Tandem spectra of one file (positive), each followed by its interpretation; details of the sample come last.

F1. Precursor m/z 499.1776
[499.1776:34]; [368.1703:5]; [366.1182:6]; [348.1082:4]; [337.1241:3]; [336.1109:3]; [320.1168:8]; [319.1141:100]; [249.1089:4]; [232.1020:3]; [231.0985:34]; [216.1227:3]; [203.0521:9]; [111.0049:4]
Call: Likely formula C21H32O12 ([M+Na]+, ion C21H32NaO12+). Estimated probability 0.70. tR 212 s.
Peak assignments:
203.0521 C6H12NaO6+
231.0985 C12H16NaO3+
249.1089 C12H18NaO4+
319.1141 C15H20NaO6+
499.1776 C21H32NaO12+ (precursor)

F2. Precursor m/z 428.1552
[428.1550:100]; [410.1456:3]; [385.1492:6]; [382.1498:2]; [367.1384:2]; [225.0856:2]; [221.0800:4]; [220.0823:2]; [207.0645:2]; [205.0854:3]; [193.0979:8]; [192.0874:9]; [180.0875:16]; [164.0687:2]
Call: Tentative composition C20H22N5O6+. Estimated probability 0.51. tR 227 s.
Peak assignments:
164.0687 C7H8N4O+•
180.0875 C7H10N5O+
192.0874 C8H10N5O+
205.0854 C12H13O3+
207.0645 C11H11O4+
220.0823 C9H10N5O2+
221.0800 C12H13O4+
225.0856 C10H13N2O4+
367.1384 C19H19N4O4+ (loss of CH3NO2)
382.1498 C19H20N5O4+ (loss of CH2O2)
385.1492 C19H21N4O5+ (loss of HNCO)
410.1456 C20H20N5O5+ (loss of H2O)
428.1550 C20H22N5O6+ (precursor)

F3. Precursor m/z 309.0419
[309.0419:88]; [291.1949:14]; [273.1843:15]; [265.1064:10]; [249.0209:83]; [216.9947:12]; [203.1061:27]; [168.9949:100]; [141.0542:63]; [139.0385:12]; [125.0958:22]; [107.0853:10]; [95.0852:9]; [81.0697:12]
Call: Tentative composition C14H13O6S+. Estimated probability 0.73. tR 237 s.
Peak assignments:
81.0697 C6H9+
139.0385 C7H7O3+
141.0542 C7H9O3+
168.9949 C7H5O3S+
249.0209 C12H9O4S+ (loss of C2H4O2)
309.0419 C14H13O6S+ (precursor)

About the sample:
Organism or sample type: Alternaria
MS platform: Q Exactive
Sample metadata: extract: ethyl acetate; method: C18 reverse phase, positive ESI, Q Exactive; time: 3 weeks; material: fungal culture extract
Project: Chemical and Genetic Fungal Diversity
Keywords: LCMS, ALTERNARIA
Accession: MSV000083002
